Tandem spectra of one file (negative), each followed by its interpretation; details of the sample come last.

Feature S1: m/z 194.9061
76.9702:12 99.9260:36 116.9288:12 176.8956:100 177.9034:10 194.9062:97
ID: Likely inorganic or metal-containing ion. Confidence 0.80. Elutes at 1185 s. Collision energy 77.

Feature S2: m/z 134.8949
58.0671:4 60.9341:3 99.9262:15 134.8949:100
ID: Likely inorganic or metal-containing ion. A better scan would help confirm this. Confidence 0.78. Elutes at 1186 s. Collision energy 77.

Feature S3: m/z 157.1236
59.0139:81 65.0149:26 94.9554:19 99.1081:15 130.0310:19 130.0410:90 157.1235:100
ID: Likely formula C9H18O2 ([M-H]-, ion C9H17O2-). The spectrum may be mixed. Elutes at 1186 s. Collision energy 77.

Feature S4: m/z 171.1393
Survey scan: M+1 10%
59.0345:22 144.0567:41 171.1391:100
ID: Composition C10H19O2-; not identified further. A better scan would help confirm this. Elutes at 1186 s. Collision energy 77.

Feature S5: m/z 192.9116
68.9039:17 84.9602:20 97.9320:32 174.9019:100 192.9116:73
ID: Likely inorganic or metal-containing ion. Confidence 0.65. Elutes at 1186 s. Collision energy 77.

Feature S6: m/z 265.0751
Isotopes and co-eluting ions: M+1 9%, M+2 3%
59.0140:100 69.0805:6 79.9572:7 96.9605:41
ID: Composition C10H17O6S-; not identified further. A better scan would help confirm this. Confidence 0.93. Elutes at 1187 s. Collision energy 77.

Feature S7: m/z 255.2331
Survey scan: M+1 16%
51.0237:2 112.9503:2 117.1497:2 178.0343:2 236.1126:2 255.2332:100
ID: Best ion formula, uncertain: C16H31O2-. Elutes at 1187 s. Collision energy 77.

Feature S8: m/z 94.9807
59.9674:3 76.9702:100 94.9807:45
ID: Mass differences fit H2O to 76.9702. Composition CH3O3S-; not identified further. A better scan would help confirm this. Confidence 0.95. Elutes at 1187 s. Collision energy 77.
Possible structures for CH4O3S [M-H]- (probability): 0.23 Methanesulfonic acid, CS(=O)(=O)O | 0.05 C=S(=O)(O)O | 0.03 hydroxymethanesulfinic acid, O=S(O)CO | 0.69 something else

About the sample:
Organism: Escherichia coli
Mass spectrometer: Thermo Orbitrap Exploris 240
Preparation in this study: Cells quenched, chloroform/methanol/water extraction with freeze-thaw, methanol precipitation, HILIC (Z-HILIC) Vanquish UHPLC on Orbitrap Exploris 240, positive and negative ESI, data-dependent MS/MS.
Material: bacterial cell pellet
Dose: 4x MIC
Time: 0 h
Strain: clinical isolate
Study: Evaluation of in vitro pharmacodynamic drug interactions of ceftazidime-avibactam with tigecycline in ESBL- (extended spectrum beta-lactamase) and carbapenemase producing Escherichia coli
